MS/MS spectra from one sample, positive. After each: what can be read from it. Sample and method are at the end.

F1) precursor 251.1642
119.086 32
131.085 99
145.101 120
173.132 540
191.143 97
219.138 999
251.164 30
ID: Likely formula C15H22O3 ([M+H]+, ion C15H23O3+). It comes off at 9.6 min.

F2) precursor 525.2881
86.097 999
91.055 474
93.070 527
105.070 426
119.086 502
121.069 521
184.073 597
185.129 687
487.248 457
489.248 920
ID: Small ions: 119.086 C9H11+, 105.070 C8H9+, 93.070 C7H9+, 91.055 C7H7+, 86.097 C5H12N+. Often a marker: 91.055 (benzyl or tropylium); isomers are possible. No formula scored well. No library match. It comes off at 9.6 min.

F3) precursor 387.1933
81.071 807 C6H9+
93.070 787 C7H9+
107.086 999 C8H11+
119.086 800 C9H11+
133.101 898 C10H13+
135.081 699 C9H11O+
145.101 761 C11H13+
147.081 756 C10H11O+
331.128 883
369.206 745
ID: Likely formula C21H32O4 ([M+K]+, ion C21H32KO4+). This scan alone may not settle the call. (p = 0.82). It comes off at 9.6 min.

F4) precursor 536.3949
93.069 29
95.085 31
98.097 98 C6H12N+
109.065 29
164.143 30
206.154 48 C13H20NO+
482.363 359 C31H48NO3+ (loss of 3 H2O)
500.374 904 C31H50NO4+ (loss of 2 H2O)
518.384 546
536.395 999 C31H54NO6+ (precursor)
ID: Likely formula C31H53NO6 ([M+H]+, ion C31H54NO6+). (p = 0.86). It comes off at 9.6 min.

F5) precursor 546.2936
81.071 87 C6H9+
95.050 62 C6H7O+
95.086 137 C7H11+
96.081 95
104.107 60
109.102 75 C8H13+
138.091 168
156.102 999 C8H14NO2+
211.206 119 C14H27O+
285.243 522 C17H33O3+
ID: Tentative composition C23H48NO11S+. (p = 0.57). It comes off at 9.6 min.

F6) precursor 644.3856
81.071 76 C6H9+
85.029 93 C4H5O2+
91.039 75 C3H7O3+
95.086 148 C7H11+
109.102 103 C8H13+
145.050 72 C6H9O4+
211.206 206 C14H27O+
285.243 999 C17H33O3+
303.253 261
540.405 185
ID: Tentative composition C29H58NO14+. It comes off at 9.6 min.

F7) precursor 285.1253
143.086 75 C11H11+ (loss of C4H11ClO3)
147.117 74 C11H15+ (loss of C4H7ClO3)
171.117 323 C13H15+ (loss of C2H7ClO3)
175.075 62
175.112 90 C12H15O+ (loss of C3H7ClO2)
189.127 173 C13H17O+ (loss of C2H5ClO2)
217.122 283 C14H17O2+ (loss of CH5ClO)
225.105 402 C13H18ClO+ (loss of C2H4O2)
225.127 65
253.099 999 C14H18ClO2+ (loss of CH4O)
ID: Tentative composition C15H22ClO3+. (p = 0.64). It comes off at 9.6 min.

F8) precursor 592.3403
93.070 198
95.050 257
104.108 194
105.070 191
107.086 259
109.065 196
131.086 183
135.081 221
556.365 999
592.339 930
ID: Neutral losses: HCl to 556.365. Small ions: 135.081 C9H11O+, 131.086 C10H11+, 109.065 C7H9O+, 107.086 C8H11+, 105.070 C8H9+, 104.108 C5H14NO+, 95.050 C6H7O+, 93.070 C7H9+. Often a marker: 104.108 (choline); isomers are possible. No formula scored well. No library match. It comes off at 9.6 min.

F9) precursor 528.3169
105.070 433 C8H9+
119.086 441 C9H11+
131.086 486 C10H11+
133.101 475 C10H13+
145.101 524 C11H13+
159.117 403 C12H15+
173.133 499 C13H17+
215.180 999 C16H23+
239.179 489 C18H23+
257.190 411 C18H25O+
ID: Tentative composition C27H46NO9+. (p = 0.60). It comes off at 9.7 min.

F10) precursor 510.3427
93.070 69 C7H9+
95.086 64 C7H11+
104.107 999 C5H14NO+
107.086 77 C8H11+
124.112 696 C8H14N+
132.102 163 C6H14NO2+
133.101 59 C10H13+
412.322 339 C27H42NO2+ (loss of CH6O5)
430.333 114 C27H44NO3+ (loss of CH4O4)
510.343 645 C28H48NO7+ (precursor)
ID: Likely LDGCC 18:4, CCC=CCC=CCC=CCC=CCCCCC(=O)OCC(O)COC(OCC[N+](C)(C)C)C(=O)[O-] or a close isomer (C28H47NO7, [M+H]+). (p = 0.76). It comes off at 9.7 min.

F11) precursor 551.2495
79.055 143 C6H7+
81.071 179 C6H9+
91.055 157 C7H7+
93.071 165 C7H9+
95.086 178 C7H11+
105.070 160 C8H9+
119.086 138 C9H11+
133.101 141 C10H13+
143.034 533 C6H7O4+
325.235 999 C17H34NaO4+
ID: Tentatively the lipid SQMG 14:0 (C23H44O11S, [M+Na]+). Another ion of the same compound would help confirm this. (p = 0.62). It comes off at 9.7 min.

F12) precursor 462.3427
81.071 73 C6H9+
84.081 99 C5H10N+
95.086 76 C7H11+
104.107 999 C5H14NO+
107.086 95 C8H11+
119.086 71 C9H11+
132.102 187 C6H14NO2+
153.128 133 C10H17O+
334.311 466 C22H40NO+ (loss of C2H8O6)
462.343 967 C24H48NO7+ (precursor)
ID: Tentative composition C24H48NO7+. (p = 0.52). It comes off at 9.8 min.
Possible structures for C24H47NO7 [M+H]+ (probability): LDGCC 14:0, CCCCCCCCCCCCCC(=O)OCC(O)COC(OCC[N+](C)(C)C)C(=O)[O-]: 0.11; not listed: 0.89

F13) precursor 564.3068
84.045 55 C4H6NO+
86.097 132 C5H12N+
93.070 51 C7H9+
104.107 999 C5H14NO+
140.107 66 C8H14NO+
144.066 64 C6H10NO3+
146.982 173 C2H5NaO4P+
162.076 721 C6H12NO4+
505.233 554 C25H39NaO7P+ (loss of C3H9N)
564.301 70
ID: Tentatively the lipid LPC 20:5 (C28H48NO7P, [M+Na]+). (p = 0.70). It comes off at 9.8 min.

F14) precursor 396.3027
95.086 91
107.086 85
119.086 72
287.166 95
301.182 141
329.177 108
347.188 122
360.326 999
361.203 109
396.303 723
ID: Neutral losses: HCl to 360.326. Small ions: 119.086 C9H11+, 107.086 C8H11+, 95.086 C7H11+. No formula scored well. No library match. It comes off at 9.8 min.

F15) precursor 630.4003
91.055 122 C7H7+
93.071 144 C7H9+
105.070 182 C8H9+
107.086 118 C8H11+
121.101 130 C9H13+
133.102 118 C10H13+
184.074 136 C9H12O4+•
304.300 999
598.375 304 C35H52NO7+ (loss of CH4O)
630.404 540 C36H56NO8+ (precursor)
ID: Composition C36H56NO8+; not identified further. (p = 0.97). It comes off at 9.8 min.

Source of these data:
Source given for the study: environmental samples
MS platform: Q Exactive
Preparation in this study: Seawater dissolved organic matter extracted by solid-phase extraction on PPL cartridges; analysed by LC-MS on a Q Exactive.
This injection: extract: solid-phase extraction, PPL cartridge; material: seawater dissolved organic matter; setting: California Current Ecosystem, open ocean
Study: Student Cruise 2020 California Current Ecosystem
Keywords: DOM, Ocean, CCE
